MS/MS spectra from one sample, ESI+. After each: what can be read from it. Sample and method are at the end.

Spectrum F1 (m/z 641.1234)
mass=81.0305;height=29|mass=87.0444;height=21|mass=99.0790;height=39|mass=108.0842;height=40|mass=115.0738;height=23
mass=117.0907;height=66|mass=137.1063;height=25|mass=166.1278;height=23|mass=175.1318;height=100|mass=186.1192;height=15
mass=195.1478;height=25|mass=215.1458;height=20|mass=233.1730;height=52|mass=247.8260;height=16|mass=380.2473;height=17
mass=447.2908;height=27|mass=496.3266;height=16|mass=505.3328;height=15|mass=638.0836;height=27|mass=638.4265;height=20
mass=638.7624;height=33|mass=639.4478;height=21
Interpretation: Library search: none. No formula scored well. Fragments with one fitting formula: 117.0907 C6H13O2+, 87.0444 C4H7O2+. Retention 9.3 min.

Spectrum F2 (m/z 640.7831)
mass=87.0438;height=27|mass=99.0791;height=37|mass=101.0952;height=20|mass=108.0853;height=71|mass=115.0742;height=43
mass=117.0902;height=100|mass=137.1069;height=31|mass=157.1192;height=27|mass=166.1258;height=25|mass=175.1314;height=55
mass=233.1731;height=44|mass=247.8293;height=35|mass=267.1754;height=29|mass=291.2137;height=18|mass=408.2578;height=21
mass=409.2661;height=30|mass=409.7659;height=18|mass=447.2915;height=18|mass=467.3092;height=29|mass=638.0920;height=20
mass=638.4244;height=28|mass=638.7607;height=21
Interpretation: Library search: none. No formula scored well. Fragments with one fitting formula: 137.1069 C8H13N2+, 87.0438 C4H7O2+. Retention 9.3 min.

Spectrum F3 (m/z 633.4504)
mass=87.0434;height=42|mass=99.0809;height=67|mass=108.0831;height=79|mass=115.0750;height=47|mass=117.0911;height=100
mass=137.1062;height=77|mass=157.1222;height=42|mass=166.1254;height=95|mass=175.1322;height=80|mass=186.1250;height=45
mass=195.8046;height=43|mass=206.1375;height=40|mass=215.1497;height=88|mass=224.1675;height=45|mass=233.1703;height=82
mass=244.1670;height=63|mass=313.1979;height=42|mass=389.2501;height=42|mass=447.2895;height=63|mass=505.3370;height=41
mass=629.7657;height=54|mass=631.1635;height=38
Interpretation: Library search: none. No formula scored well. Fragments with one fitting formula: 157.1222 C9H17O2+, 117.0911 C6H13O2+, 115.0750 C6H11O2+, 99.0809 C6H11O+, 87.0434 C4H7O2+. Retention 9.3 min.

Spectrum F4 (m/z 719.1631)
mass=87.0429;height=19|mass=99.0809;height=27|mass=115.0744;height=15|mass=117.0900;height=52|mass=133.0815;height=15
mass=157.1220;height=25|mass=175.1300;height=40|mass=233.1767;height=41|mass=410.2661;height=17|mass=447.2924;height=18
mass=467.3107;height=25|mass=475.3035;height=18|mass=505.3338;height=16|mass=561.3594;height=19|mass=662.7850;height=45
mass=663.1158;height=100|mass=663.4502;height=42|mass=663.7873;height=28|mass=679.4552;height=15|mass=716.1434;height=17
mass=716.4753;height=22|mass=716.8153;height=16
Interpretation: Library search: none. No formula scored well. Fragments with one fitting formula: 157.1220 C9H17O2+, 99.0809 C6H11O+. Retention 9.3 min.

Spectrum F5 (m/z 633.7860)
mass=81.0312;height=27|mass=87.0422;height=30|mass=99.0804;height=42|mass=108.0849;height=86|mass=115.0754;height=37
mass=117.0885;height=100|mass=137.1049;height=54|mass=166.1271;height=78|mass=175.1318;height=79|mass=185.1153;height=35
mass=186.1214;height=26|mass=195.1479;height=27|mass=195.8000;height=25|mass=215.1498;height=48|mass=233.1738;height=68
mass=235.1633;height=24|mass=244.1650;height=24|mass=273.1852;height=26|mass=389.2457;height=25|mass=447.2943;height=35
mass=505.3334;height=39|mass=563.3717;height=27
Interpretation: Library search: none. No formula scored well. Fragments with one fitting formula: 115.0754 C6H11O2+, 99.0804 C6H11O+. Retention 9.3 min.

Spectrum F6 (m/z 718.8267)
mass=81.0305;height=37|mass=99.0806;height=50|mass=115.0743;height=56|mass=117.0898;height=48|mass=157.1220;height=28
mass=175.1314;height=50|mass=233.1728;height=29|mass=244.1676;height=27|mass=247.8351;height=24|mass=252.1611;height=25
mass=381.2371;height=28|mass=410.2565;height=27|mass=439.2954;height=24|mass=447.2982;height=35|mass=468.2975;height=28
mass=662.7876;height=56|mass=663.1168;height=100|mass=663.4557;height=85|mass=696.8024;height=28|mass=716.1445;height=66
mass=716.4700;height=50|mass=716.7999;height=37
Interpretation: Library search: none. No formula scored well. Fragments with one fitting formula: 157.1220 C9H17O2+, 99.0806 C6H11O+. Retention 9.3 min.

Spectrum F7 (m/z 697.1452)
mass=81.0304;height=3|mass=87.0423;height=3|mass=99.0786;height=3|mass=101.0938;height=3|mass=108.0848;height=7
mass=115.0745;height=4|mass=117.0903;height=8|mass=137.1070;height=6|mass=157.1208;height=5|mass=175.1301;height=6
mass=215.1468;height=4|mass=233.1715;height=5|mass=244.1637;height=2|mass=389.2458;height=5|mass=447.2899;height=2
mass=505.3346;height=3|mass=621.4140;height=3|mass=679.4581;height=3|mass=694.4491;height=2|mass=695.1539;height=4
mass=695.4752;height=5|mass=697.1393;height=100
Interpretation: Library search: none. No formula scored well. Fragments with one fitting formula: 137.1070 C8H13N2+. Retention 9.3 min.

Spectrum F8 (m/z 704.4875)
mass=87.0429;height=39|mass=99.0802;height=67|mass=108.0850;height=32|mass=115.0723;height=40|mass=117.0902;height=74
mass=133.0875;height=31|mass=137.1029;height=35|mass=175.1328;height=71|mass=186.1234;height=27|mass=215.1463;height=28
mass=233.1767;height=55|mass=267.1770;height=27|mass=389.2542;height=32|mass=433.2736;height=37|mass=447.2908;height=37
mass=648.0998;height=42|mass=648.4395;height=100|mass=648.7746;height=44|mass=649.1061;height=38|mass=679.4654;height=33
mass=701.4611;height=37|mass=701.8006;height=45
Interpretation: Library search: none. No formula scored well. Fragments with one fitting formula: 99.0802 C6H11O+. Retention 9.3 min.

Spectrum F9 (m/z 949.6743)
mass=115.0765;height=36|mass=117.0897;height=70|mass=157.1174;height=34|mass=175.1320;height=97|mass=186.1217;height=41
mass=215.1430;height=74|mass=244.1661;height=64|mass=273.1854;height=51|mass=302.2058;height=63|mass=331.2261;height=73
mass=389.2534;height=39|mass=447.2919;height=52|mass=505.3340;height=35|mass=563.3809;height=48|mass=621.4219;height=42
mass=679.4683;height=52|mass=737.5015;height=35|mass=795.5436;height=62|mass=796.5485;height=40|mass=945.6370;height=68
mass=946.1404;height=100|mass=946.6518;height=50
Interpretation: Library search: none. No formula scored well. Retention 9.4 min.

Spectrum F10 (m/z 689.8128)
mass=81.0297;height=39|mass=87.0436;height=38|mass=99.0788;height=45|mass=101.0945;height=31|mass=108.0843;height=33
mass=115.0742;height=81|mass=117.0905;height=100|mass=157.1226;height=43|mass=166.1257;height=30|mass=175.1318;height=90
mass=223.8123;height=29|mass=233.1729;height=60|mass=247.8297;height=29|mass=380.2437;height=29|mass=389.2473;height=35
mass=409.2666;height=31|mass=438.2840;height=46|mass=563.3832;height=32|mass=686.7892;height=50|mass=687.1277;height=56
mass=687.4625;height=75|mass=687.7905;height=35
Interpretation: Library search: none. No formula scored well. Fragments with one fitting formula: 157.1226 C9H17O2+, 87.0436 C4H7O2+. Retention 9.4 min.

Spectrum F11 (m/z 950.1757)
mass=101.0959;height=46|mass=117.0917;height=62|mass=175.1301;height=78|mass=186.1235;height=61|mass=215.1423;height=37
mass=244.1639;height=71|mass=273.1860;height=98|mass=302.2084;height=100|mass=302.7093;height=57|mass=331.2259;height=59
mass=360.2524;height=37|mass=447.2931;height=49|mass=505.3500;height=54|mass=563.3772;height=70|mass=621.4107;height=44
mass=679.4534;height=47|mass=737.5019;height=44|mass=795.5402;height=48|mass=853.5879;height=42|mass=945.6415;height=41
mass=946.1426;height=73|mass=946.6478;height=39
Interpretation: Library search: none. No formula scored well. Fragments with one fitting formula: 101.0959 C6H13O+. Retention 9.4 min.

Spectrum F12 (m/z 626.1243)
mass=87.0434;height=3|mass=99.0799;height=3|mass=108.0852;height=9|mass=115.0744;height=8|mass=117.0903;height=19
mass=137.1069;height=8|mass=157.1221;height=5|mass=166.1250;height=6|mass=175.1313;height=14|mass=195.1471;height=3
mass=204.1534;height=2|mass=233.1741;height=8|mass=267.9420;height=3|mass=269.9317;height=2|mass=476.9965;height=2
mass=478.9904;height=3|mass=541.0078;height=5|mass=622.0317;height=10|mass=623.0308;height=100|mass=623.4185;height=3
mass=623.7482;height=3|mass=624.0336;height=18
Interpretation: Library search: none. No formula scored well. Fragments with one fitting formula: 157.1221 C9H17O2+, 137.1069 C8H13N2+. Retention 9.4 min.

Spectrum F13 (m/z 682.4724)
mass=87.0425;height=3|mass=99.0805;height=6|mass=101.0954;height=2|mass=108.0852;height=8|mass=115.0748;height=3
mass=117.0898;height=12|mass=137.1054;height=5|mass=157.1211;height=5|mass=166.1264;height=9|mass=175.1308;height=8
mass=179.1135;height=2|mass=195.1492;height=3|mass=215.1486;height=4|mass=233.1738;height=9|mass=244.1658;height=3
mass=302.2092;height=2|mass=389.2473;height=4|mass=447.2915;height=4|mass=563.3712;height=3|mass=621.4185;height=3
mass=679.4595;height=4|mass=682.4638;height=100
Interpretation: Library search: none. No formula scored well. Fragments with one fitting formula: 99.0805 C6H11O+. Retention 9.4 min.

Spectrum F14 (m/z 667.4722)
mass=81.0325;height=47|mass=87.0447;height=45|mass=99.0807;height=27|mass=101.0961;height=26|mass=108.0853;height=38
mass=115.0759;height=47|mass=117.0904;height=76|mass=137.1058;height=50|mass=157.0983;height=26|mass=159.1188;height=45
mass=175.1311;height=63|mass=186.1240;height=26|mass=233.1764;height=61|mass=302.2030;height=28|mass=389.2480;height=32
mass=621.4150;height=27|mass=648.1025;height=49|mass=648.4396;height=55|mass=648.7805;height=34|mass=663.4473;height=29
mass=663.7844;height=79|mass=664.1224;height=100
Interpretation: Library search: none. No formula scored well. Fragments with one fitting formula: 115.0759 C6H11O2+, 101.0961 C6H13O+, 99.0807 C6H11O+. Retention 9.4 min.

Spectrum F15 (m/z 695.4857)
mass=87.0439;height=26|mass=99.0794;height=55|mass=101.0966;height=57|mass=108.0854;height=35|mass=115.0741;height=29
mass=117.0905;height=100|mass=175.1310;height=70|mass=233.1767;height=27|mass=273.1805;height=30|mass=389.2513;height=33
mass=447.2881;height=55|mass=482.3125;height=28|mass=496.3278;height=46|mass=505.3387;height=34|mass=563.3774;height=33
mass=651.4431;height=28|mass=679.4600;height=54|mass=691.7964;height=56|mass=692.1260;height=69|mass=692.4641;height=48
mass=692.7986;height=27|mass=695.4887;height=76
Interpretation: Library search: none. No formula scored well. Fragments with one fitting formula: 101.0966 C6H13O+, 87.0439 C4H7O2+. Retention 9.4 min.

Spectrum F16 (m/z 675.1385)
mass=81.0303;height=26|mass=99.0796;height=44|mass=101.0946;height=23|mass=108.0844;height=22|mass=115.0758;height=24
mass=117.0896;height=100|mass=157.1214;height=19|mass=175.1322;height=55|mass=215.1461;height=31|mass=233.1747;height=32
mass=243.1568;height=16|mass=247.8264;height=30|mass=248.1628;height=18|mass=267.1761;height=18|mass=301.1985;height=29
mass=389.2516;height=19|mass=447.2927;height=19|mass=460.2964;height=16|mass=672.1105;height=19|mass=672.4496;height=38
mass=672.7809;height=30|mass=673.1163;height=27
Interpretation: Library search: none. No formula scored well. Fragments with one fitting formula: 115.0758 C6H11O2+. Retention 9.4 min.

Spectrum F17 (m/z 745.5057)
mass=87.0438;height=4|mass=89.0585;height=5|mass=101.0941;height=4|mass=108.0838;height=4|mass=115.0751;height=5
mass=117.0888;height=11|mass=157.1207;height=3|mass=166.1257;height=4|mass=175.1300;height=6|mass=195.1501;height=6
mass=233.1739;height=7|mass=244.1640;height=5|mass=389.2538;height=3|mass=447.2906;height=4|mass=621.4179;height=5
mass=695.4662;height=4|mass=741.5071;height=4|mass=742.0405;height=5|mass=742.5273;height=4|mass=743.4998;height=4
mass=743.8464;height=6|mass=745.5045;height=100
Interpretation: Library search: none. No formula scored well. Fragments with one fitting formula: 115.0751 C6H11O2+, 87.0438 C4H7O2+. Retention 9.4 min.

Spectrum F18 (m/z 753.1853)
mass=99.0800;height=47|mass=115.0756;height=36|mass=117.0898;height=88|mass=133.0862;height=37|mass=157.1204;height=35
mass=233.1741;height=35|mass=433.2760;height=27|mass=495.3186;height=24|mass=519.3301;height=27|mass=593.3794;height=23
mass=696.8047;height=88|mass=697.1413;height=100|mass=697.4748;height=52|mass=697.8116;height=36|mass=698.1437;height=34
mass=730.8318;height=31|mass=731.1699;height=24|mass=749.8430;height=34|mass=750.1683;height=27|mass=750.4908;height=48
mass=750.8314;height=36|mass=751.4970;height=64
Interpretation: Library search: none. No formula scored well. Fragments with one fitting formula: 133.0862 C6H13O3+, 115.0756 C6H11O2+. Retention 9.5 min.

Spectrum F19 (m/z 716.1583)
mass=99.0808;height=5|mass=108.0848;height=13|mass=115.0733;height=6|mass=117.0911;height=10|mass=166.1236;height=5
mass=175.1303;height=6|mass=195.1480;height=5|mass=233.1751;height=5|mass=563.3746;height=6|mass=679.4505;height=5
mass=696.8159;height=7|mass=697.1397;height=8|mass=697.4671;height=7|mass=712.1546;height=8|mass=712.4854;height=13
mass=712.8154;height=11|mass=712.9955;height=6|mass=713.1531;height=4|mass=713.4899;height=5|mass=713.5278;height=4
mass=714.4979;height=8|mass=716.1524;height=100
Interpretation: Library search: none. No formula scored well. Fragments with one fitting formula: 117.0911 C6H13O2+, 99.0808 C6H11O+. Retention 9.5 min.

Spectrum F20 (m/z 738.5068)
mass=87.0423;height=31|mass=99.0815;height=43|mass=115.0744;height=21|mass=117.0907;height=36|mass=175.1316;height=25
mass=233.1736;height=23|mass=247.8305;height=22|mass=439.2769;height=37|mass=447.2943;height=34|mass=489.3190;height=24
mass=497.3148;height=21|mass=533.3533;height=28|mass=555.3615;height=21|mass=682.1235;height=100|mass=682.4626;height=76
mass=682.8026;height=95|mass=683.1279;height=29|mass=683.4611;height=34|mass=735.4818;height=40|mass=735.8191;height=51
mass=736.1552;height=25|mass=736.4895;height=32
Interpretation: Ion formula probably C41H73NO8P+. Some main peaks are unassigned, so the spectrum may be mixed. Retention 9.5 min.

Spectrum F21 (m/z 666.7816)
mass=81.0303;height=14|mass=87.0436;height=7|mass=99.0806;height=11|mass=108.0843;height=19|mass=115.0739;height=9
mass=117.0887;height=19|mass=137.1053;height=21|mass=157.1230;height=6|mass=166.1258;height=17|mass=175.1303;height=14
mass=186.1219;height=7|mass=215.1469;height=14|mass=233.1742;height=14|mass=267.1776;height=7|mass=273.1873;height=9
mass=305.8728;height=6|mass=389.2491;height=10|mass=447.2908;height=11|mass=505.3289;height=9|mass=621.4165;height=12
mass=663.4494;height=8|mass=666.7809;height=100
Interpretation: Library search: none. No formula scored well. Fragments with one fitting formula: 99.0806 C6H11O+, 87.0436 C4H7O2+. Retention 9.5 min.

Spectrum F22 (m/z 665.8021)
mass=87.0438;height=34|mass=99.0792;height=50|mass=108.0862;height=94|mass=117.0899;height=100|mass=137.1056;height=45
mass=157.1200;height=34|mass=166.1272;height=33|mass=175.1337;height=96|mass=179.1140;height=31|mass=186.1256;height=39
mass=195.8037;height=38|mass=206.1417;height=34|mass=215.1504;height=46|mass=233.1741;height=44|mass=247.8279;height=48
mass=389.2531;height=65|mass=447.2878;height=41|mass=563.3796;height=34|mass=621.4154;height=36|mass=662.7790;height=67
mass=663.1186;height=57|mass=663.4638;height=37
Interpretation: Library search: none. No formula scored well. Fragments with one fitting formula: 87.0438 C4H7O2+. Retention 9.5 min.
